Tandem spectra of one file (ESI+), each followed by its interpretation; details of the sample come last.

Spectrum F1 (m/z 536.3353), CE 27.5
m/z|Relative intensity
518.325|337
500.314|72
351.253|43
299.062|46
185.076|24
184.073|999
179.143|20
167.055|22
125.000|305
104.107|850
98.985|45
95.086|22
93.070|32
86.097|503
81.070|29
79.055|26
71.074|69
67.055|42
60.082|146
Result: A weak lead: LPC 18:2;O, C26H50NO8P, [M+H]+.
Peak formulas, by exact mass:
  518.325 = C26H49NO7P+ (loss of H2O)
  500.314 = C26H47NO6P+ (loss of 2 H2O)
  351.253 = C21H35O4+ (loss of C5H16NO4P)
  184.073 = C5H15NO4P+
  125.000 = C2H6O4P+
  104.107 = C5H14NO+
  98.985 = H4O4P+
  86.097 = C5H12N+
  67.055 = C5H7+
  60.082 = C3H10N+

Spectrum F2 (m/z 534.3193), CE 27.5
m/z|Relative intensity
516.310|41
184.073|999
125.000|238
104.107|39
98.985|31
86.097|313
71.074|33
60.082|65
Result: Likely the lipid PC 18:2 (C26H48NO8P, [M+H]+).
Peak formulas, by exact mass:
  516.310 = C26H47NO7P+ (loss of H2O)
  184.073 = C5H15NO4P+
  125.000 = C2H6O4P+
  86.097 = C5H12N+
  60.082 = C3H10N+

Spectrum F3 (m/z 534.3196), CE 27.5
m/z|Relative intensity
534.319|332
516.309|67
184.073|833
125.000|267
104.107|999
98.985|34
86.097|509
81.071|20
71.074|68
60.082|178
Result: Likely the lipid PC 18:2 (C26H48NO8P, [M+H]+).
Peak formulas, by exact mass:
  534.319 = C26H49NO8P+ (precursor)
  516.309 = C26H47NO7P+ (loss of H2O)
  184.073 = C5H15NO4P+
  125.000 = C2H6O4P+
  104.107 = C5H14NO+
  86.097 = C5H12N+
  60.082 = C3H10N+

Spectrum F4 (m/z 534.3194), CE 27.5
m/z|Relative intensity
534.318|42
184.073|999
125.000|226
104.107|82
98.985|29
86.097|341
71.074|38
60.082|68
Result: Likely the lipid PC 18:2 (C26H48NO8P, [M+H]+).
Peak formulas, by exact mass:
  534.318 = C26H49NO8P+ (precursor)
  184.073 = C5H15NO4P+
  125.000 = C2H6O4P+
  104.107 = C5H14NO+
  86.097 = C5H12N+
  60.082 = C3H10N+

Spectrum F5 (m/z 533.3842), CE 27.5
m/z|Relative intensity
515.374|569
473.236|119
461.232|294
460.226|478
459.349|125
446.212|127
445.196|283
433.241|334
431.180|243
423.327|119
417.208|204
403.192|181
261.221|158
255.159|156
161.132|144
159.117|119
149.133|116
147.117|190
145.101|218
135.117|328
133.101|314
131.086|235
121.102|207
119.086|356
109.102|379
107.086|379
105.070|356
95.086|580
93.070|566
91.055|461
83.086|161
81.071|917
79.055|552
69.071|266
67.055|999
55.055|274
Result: C32H53O6+; most likely C32H52O6 as [M+H]+. No structure assigned.
Peak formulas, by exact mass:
  515.374 = C32H51O5+ (loss of H2O)
  459.349 = C29H47O4+ (loss of C3H6O2)
  423.327 = C29H43O2+ (loss of C3H10O4)
  261.221 = C18H29O+
  255.159 = C14H23O4+
  161.132 = C12H17+
  159.117 = C12H15+
  149.133 = C11H17+
  147.117 = C11H15+
  145.101 = C11H13+
  135.117 = C10H15+
  133.101 = C10H13+
  131.086 = C10H11+
  121.102 = C9H13+
  119.086 = C9H11+
  109.102 = C8H13+
  107.086 = C8H11+
  105.070 = C8H9+
  95.086 = C7H11+
  93.070 = C7H9+
  91.055 = C7H7+
  83.086 = C6H11+
  81.071 = C6H9+
  79.055 = C6H7+
  69.071 = C5H9+
  67.055 = C5H7+
  55.055 = C4H7+

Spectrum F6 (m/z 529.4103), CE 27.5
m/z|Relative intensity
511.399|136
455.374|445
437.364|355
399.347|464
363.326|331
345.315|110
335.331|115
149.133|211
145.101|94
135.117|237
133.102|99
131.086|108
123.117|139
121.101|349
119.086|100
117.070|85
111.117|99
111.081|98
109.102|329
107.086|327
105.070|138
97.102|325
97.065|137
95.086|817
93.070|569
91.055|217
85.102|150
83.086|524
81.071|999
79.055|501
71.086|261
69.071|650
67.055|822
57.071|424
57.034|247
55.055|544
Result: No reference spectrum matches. Formula: undetermined. Small ions: 149.133 C11H17+, 145.101 C11H13+, 135.117 C10H15+, 133.102 C10H13+, 131.086 C10H11+, 123.117 C9H15+, 121.101 C9H13+, 119.086 C9H11+, 117.070 C9H9+, 111.117 C8H15+, 111.081 C7H11O+, 109.102 C8H13+, 107.086 C8H11+, 105.070 C8H9+, 97.102 C7H13+, 97.065 C6H9O+, 95.086 C7H11+, 93.070 C7H9+, 91.055 C7H7+. Often a marker: 91.055 (benzyl or tropylium); isomers are possible.

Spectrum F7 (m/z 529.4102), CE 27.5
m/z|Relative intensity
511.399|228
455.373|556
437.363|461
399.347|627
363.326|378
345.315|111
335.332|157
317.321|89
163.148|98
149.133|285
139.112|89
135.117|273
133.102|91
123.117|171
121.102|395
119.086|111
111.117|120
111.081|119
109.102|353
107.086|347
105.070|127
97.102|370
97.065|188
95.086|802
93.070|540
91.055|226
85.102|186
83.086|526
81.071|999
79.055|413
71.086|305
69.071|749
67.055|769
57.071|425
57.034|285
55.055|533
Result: Best ion formula, uncertain: C30H57O7+.
Peak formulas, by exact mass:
  511.399 = C30H55O6+ (loss of H2O)
  455.373 = C27H51O5+ (loss of C3H6O2)
  437.363 = C27H49O4+ (loss of C3H8O3)
  399.347 = C24H47O4+ (loss of C6H10O3)
  363.326 = C24H43O2+ (loss of C6H14O5)
  335.332 = C23H43O+ (loss of C7H14O6)
  317.321 = C23H41+
  163.148 = C12H19+
  149.133 = C11H17+
  139.112 = C9H15O+
  135.117 = C10H15+
  133.102 = C10H13+
  123.117 = C9H15+
  121.102 = C9H13+
  119.086 = C9H11+
  111.117 = C8H15+
  111.081 = C7H11O+
  109.102 = C8H13+
  107.086 = C8H11+
  105.070 = C8H9+
  97.102 = C7H13+
  97.065 = C6H9O+
  95.086 = C7H11+
  93.070 = C7H9+
  91.055 = C7H7+
  85.102 = C6H13+
  83.086 = C6H11+
  81.071 = C6H9+
  79.055 = C6H7+
  71.086 = C5H11+
  69.071 = C5H9+
  67.055 = C5H7+
  57.071 = C4H9+
  57.034 = C3H5O+
  55.055 = C4H7+

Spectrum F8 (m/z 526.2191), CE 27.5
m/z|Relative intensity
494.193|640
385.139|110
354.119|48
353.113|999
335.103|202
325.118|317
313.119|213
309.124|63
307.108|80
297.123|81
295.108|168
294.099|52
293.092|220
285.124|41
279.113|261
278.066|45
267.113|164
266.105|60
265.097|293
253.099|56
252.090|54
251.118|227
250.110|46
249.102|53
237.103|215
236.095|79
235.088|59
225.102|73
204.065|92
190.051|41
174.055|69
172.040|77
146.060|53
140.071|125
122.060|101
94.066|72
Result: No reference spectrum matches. Ranked ion formulas (unconfirmed): C27H32N3O8+ 0.12. Losses from the precursor: CH4O to 494.193. Small ions: 140.071 C7H10NO2+, 122.060 C7H8NO+.

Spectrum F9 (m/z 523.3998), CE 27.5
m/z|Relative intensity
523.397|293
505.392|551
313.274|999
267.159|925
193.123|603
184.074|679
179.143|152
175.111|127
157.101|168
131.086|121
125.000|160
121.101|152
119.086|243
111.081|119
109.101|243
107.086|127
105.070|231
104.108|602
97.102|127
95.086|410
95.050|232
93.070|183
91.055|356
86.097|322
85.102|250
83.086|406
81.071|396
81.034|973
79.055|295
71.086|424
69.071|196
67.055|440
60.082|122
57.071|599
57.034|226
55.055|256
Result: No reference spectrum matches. Formula: undetermined. Small ions: 157.101 C12H13+, 131.086 C10H11+, 121.101 C9H13+, 119.086 C9H11+, 111.081 C7H11O+, 109.101 C8H13+, 107.086 C8H11+, 105.070 C8H9+, 104.108 C5H14NO+, 97.102 C7H13+, 95.086 C7H11+, 95.050 C6H7O+, 93.070 C7H9+, 85.102 C6H13+, 83.086 C6H11+, 69.071 C5H9+. Often a marker: 104.108 (choline); isomers are possible.

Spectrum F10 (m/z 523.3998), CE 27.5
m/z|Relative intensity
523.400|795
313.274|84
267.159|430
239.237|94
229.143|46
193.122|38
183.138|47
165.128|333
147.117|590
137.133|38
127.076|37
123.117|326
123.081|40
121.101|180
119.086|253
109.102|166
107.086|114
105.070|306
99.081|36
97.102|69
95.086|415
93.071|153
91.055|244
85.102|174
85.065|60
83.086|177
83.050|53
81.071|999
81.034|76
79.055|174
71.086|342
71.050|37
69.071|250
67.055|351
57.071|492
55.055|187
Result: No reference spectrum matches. Formula: undetermined. Small ions: 165.128 C11H17O+, 147.117 C11H15+, 123.117 C9H15+, 121.101 C9H13+, 119.086 C9H11+, 109.102 C8H13+, 107.086 C8H11+, 105.070 C8H9+, 97.102 C7H13+, 95.086 C7H11+, 93.071 C7H9+, 85.102 C6H13+.

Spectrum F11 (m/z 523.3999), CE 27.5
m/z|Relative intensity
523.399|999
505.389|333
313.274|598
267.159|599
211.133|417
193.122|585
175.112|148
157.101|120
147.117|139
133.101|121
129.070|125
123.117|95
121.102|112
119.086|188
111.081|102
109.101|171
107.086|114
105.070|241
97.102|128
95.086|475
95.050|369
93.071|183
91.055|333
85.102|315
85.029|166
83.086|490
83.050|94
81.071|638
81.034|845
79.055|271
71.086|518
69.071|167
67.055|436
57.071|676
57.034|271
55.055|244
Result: Best ion formula, uncertain: C31H55O6+.
Peak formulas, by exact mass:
  523.399 = C31H55O6+ (precursor)
  505.389 = C31H53O5+ (loss of H2O)
  313.274 = C19H37O3+
  267.159 = C15H23O4+
  211.133 = C12H19O3+
  193.122 = C12H17O2+
  175.112 = C12H15O+
  157.101 = C12H13+
  147.117 = C11H15+
  133.101 = C10H13+
  129.070 = C10H9+
  123.117 = C9H15+
  121.102 = C9H13+
  119.086 = C9H11+
  111.081 = C7H11O+
  109.101 = C8H13+
  107.086 = C8H11+
  105.070 = C8H9+
  97.102 = C7H13+
  95.086 = C7H11+
  95.050 = C6H7O+
  93.071 = C7H9+
  91.055 = C7H7+
  85.102 = C6H13+
  85.029 = C4H5O2+
  83.086 = C6H11+
  83.050 = C5H7O+
  81.071 = C6H9+
  81.034 = C5H5O+
  79.055 = C6H7+
  71.086 = C5H11+
  69.071 = C5H9+
  67.055 = C5H7+
  57.071 = C4H9+
  57.034 = C3H5O+
  55.055 = C4H7+

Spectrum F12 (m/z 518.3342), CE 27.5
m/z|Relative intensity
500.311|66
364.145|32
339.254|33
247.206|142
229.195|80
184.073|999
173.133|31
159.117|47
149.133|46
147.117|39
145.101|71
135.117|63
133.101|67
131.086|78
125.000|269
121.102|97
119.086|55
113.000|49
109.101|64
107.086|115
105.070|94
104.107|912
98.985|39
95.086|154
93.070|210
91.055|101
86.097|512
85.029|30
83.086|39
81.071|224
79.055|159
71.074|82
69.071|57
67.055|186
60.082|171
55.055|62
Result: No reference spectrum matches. Formula: undetermined. Small ions: 145.101 C11H13+, 135.117 C10H15+, 133.101 C10H13+, 131.086 C10H11+, 121.102 C9H13+, 119.086 C9H11+, 109.101 C8H13+, 107.086 C8H11+, 105.070 C8H9+, 104.107 C5H14NO+, 95.086 C7H11+, 93.070 C7H9+, 91.055 C7H7+. Often a marker: 104.107 (choline); isomers are possible.

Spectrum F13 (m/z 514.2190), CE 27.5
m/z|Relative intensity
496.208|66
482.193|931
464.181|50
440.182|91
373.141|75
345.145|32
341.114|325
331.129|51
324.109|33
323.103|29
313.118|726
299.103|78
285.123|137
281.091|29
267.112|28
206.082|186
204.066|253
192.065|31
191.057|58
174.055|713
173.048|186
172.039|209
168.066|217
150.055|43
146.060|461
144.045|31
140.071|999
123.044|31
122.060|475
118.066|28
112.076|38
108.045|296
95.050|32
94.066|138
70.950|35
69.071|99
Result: Best ion formula, uncertain: C26H32N3O8+.
Peak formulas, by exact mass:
  496.208 = C26H30N3O7+ (loss of H2O)
  482.193 = C25H28N3O7+ (loss of CH4O)
  464.181 = C25H26N3O6+ (loss of CH6O2)
  440.182 = C23H26N3O6+ (loss of C3H6O2)
  373.141 = C19H21N2O6+ (loss of C7H11NO2)
  341.114 = C18H17N2O5+ (loss of C8H15NO3)
  331.129 = C17H19N2O5+ (loss of C9H13NO3)
  313.118 = C17H17N2O4+
  299.103 = C16H15N2O4+
  285.123 = C16H17N2O3+
  206.082 = C11H12NO3+
  204.066 = C11H10NO3+
  174.055 = C10H8NO2+
  173.048 = C10H7NO2+•
  172.039 = C10H6NO2+
  168.066 = C8H10NO3+
  150.055 = C8H8NO2+
  146.060 = C9H8NO+
  140.071 = C7H10NO2+
  122.060 = C7H8NO+
  108.045 = C6H6NO+
  94.066 = C6H8N+
  69.071 = C5H9+

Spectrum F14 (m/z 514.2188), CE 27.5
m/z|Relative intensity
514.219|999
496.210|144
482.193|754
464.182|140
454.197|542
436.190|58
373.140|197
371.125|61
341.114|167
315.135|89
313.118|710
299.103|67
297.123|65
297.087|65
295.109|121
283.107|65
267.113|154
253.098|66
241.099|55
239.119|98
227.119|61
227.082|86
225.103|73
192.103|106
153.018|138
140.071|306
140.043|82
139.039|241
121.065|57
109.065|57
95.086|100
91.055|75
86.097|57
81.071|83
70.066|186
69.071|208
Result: C26H32N3O8+; most likely C26H31N3O8 as [M+H]+. No structure assigned.
Peak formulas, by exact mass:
  514.219 = C26H32N3O8+ (precursor)
  482.193 = C25H28N3O7+ (loss of CH4O)
  464.182 = C25H26N3O6+ (loss of CH6O2)
  454.197 = C24H28N3O6+ (loss of C2H4O2)
  373.140 = C19H21N2O6+ (loss of C7H11NO2)
  371.125 = C19H19N2O6+ (loss of C7H13NO2)
  341.114 = C18H17N2O5+ (loss of C8H15NO3)
  315.135 = C17H19N2O4+ (loss of C9H13NO4)
  313.118 = C17H17N2O4+
  299.103 = C16H15N2O4+
  297.123 = C17H17N2O3+
  297.087 = C16H13N2O4+
  295.109 = C17H15N2O3+
  283.107 = C16H15N2O3+
  267.113 = C16H15N2O2+
  253.098 = C15H13N2O2+
  239.119 = C15H15N2O+
  227.119 = C14H15N2O+
  227.082 = C13H11N2O2+
  225.103 = C14H13N2O+
  192.103 = C11H14NO2+
  153.018 = C7H5O4+
  140.071 = C7H10NO2+
  139.039 = C7H7O3+
  121.065 = C8H9O+
  109.065 = C7H9O+
  95.086 = C7H11+
  91.055 = C7H7+
  86.097 = C5H12N+
  81.071 = C6H9+
  70.066 = C4H8N+
  69.071 = C5H9+

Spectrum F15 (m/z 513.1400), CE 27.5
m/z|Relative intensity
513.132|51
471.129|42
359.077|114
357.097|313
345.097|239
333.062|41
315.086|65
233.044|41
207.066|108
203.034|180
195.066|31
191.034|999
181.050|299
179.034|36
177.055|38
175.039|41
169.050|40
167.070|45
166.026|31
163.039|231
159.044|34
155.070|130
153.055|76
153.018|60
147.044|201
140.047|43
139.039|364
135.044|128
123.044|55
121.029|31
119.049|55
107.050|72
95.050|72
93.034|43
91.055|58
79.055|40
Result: Best ion formula, uncertain: C26H25O11+.
Peak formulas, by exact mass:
  471.129 = C24H23O10+ (loss of C2H2O)
  359.077 = C18H15O8+ (loss of C8H10O3)
  357.097 = C19H17O7+ (loss of C7H8O4)
  345.097 = C18H17O7+ (loss of C8H8O4)
  333.062 = C16H13O8+ (loss of C10H12O3)
  233.044 = C12H9O5+
  207.066 = C11H11O4+
  203.034 = C11H7O4+
  191.034 = C10H7O4+
  181.050 = C9H9O4+
  175.039 = C10H7O3+
  169.050 = C8H9O4+
  167.070 = C9H11O3+
  163.039 = C9H7O3+
  155.070 = C8H11O3+
  153.055 = C8H9O3+
  153.018 = C7H5O4+
  147.044 = C9H7O2+
  139.039 = C7H7O3+
  135.044 = C8H7O2+
  123.044 = C7H7O2+
  119.049 = C8H7O+
  107.050 = C7H7O+
  95.050 = C6H7O+
  93.034 = C6H5O+
  91.055 = C7H7+
  79.055 = C6H7+

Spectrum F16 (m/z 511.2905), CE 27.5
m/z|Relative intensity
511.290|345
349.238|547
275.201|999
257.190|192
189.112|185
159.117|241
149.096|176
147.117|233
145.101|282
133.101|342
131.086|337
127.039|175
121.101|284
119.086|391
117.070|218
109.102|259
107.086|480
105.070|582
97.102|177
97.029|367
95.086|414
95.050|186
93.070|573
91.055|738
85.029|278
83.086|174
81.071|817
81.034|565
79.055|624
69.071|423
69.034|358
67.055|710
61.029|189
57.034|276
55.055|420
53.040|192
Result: Best ion formula, uncertain: C27H43O9+.
Peak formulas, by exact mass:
  511.290 = C27H43O9+ (precursor)
  349.238 = C21H33O4+ (loss of C6H10O5)
  275.201 = C18H27O2+
  257.190 = C18H25O+
  189.112 = C9H17O4+
  159.117 = C12H15+
  149.096 = C10H13O+
  147.117 = C11H15+
  145.101 = C11H13+
  133.101 = C10H13+
  131.086 = C10H11+
  127.039 = C6H7O3+
  121.101 = C9H13+
  119.086 = C9H11+
  117.070 = C9H9+
  109.102 = C8H13+
  107.086 = C8H11+
  105.070 = C8H9+
  97.102 = C7H13+
  97.029 = C5H5O2+
  95.086 = C7H11+
  95.050 = C6H7O+
  93.070 = C7H9+
  91.055 = C7H7+
  85.029 = C4H5O2+
  83.086 = C6H11+
  81.071 = C6H9+
  81.034 = C5H5O+
  79.055 = C6H7+
  69.071 = C5H9+
  69.034 = C4H5O+
  67.055 = C5H7+
  61.029 = C2H5O2+
  57.034 = C3H5O+
  55.055 = C4H7+
  53.040 = C4H5+

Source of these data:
Species named by the depositors: Calliandra haematocephala
Acquired on: Q Exactive
Title: Reference metabolome of Calliandra haematocephala, several tissues, redundant spectra removed
